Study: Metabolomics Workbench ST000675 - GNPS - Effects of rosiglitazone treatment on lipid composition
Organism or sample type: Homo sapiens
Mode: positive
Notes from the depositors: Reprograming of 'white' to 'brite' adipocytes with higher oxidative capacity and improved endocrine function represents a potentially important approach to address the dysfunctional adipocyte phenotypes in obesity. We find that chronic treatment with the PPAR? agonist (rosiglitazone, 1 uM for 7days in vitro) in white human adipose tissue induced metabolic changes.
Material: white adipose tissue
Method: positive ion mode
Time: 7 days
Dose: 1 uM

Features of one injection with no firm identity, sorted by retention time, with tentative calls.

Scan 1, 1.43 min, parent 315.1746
abundant (40-100%): 117.070 [C9H9+ (loss of C14H14O)]	315.175 [precursor]
less abundant (10-40%): 91.056	115.054 [C9H7+]
low abundance (0-10%): 121.066	195.114	280.234	298.176
Best ion formula, uncertain: C23H23O+. Confidence 0.78.

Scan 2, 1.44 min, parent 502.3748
abundant (40-100%): 485.348 [C27H49O7+ (loss of NH3)]	502.372 [precursor]
less abundant (10-40%): 88.114	359.202
low abundance (0-10%): 119.085 [C9H11+]	121.066 [C8H9O+]	133.087	165.095	177.111	189.160	191.106	207.105	209.116	221.134 [C17H17+]	247.198	247.205 [C17H27O+]	271.154	291.234	361.278	485.277	485.293	485.302
C27H52NO7+; most likely C27H48O7 as [M+NH4]+. No structure assigned. This scan alone may not settle the call. Confidence 0.85.
Ranked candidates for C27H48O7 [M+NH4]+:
- 8% CCCCCCCCCc1ccc(OCCOCCOCCOCCOCCOCCO)cc1
- 7% CCCCCCC(C)(C)c1ccc(OCCOCCOCCOCCOCCOCCO)cc1
- 85% not listed

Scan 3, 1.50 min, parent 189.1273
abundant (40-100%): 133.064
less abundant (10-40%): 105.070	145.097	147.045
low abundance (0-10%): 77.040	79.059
Low-mass fragments fit 105.070 C8H9+.

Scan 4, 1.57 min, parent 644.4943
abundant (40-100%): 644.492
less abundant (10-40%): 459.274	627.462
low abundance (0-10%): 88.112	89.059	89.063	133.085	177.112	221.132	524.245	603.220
Best ion formula, uncertain: C32H70NO11+. This scan alone may not settle the call.

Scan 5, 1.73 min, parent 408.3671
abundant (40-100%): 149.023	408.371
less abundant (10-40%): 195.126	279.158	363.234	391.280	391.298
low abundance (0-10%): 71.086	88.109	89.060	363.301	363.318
Best ion formula, uncertain: C22H50NO5+. The call may need more than this one scan.

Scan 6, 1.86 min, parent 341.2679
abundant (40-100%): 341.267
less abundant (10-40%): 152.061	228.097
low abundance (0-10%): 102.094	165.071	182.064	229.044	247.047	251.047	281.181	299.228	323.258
Composition C18H38NaO4+; not identified further. This ion alone may not settle the call.

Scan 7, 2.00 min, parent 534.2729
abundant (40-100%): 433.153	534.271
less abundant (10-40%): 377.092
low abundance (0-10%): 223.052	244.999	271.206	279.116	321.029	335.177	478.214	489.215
Candidate ion formulas, none certain: C29H41KN3O4+ (100% of fragment height).

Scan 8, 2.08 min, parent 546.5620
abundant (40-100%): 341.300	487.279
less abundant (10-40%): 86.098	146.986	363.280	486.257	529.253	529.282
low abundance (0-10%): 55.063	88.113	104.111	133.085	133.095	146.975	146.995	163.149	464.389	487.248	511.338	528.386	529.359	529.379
Low-mass fragments fit 163.149 C12H19+, 88.113 C5H14N+, 86.098 C5H12N+.

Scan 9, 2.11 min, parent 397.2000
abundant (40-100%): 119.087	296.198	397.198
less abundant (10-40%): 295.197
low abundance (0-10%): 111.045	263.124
Best ion formula, uncertain: C24H29O5+. The call may need more than this one scan.

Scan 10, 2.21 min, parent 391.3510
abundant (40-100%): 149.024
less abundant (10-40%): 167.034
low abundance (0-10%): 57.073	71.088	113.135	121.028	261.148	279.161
Best ion formula, uncertain: C21H47N2O4+. This ion alone may not settle the call.

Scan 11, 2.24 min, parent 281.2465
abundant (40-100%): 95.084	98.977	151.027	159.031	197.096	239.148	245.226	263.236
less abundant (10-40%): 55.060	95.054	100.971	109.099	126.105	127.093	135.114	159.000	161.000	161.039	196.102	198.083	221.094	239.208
Precursor loses 2 H2O to 245.226.

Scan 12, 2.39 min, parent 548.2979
abundant (40-100%): 531.271 [C33H39O6+ (loss of NH3)]	548.298 [precursor]
less abundant (10-40%): 119.086 [C9H11+]	133.065 [C9H9O+]	263.127 [C15H19O4+]	397.202 [C24H29O5+ (loss of C9H13NO)]	433.154
low abundance (0-10%): 156.092	235.137	235.159	243.097	279.116 [C22H15+]	307.114	377.082	411.173	478.218	513.277
C33H42NO6+; most likely C33H38O6 as [M+NH4]+. No structure assigned. Confidence 0.89.

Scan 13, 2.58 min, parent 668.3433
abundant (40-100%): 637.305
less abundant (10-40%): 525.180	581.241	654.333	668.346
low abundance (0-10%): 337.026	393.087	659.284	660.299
Precursor loses CH5N to 637.305. Candidate ion formulas, none certain: C30H54NO15+ (91% of fragment height).

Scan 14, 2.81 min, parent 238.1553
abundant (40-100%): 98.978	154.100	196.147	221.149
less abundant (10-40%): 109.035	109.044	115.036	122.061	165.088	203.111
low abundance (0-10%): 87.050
Precursor loses C2H2O to 196.147. Low-mass fragments fit 122.061 C7H8NO+.

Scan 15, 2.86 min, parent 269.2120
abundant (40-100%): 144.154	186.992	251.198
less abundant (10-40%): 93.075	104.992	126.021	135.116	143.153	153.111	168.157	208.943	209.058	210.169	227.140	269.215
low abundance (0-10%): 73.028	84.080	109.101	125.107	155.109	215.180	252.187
Low-mass fragments fit 109.101 C8H13+, 73.028 C3H5O2+.

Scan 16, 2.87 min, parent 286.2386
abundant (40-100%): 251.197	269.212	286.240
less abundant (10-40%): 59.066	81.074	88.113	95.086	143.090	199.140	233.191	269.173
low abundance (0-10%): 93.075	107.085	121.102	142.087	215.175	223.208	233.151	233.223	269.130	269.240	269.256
Low-mass fragments fit 142.087 C7H12NO2+, 95.086 C7H11+, 88.113 C5H14N+.

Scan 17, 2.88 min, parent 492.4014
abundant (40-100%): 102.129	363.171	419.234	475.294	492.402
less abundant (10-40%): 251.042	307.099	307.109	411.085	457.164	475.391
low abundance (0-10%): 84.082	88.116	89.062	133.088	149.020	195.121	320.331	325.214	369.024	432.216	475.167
Best ion formula, uncertain: C30H54NO4+. The call may need more than this one scan. Much of the strong signal is not assigned to this ion.

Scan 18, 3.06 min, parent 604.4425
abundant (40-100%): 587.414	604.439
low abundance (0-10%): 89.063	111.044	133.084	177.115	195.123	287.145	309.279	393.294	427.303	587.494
Candidate ion formulas, none certain: C36H59N3NaO3+ (90% of fragment height).

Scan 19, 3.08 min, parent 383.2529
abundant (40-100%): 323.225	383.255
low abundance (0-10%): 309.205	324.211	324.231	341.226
Composition C20H40KO4+; not identified further. This ion alone may not settle the call. Much of the strong signal is not assigned to this ion.

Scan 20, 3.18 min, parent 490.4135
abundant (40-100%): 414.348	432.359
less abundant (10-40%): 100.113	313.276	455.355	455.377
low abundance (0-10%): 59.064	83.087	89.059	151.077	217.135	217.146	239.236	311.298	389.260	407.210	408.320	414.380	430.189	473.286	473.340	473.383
Precursor loses H2O + NH3 to 455.377. Low-mass fragments fit 100.113 C6H14N+.

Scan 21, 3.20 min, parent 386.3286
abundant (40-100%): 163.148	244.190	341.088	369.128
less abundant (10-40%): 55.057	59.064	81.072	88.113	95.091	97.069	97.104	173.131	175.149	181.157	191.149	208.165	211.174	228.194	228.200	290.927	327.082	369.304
Precursor loses NH3 to 369.304. Low-mass fragments fit 88.113 C5H14N+.

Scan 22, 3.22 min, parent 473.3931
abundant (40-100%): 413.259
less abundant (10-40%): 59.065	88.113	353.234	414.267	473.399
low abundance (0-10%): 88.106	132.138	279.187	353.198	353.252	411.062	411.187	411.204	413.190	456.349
Best ion formula, uncertain: C26H53N2O5+. This ion alone may not settle the call.
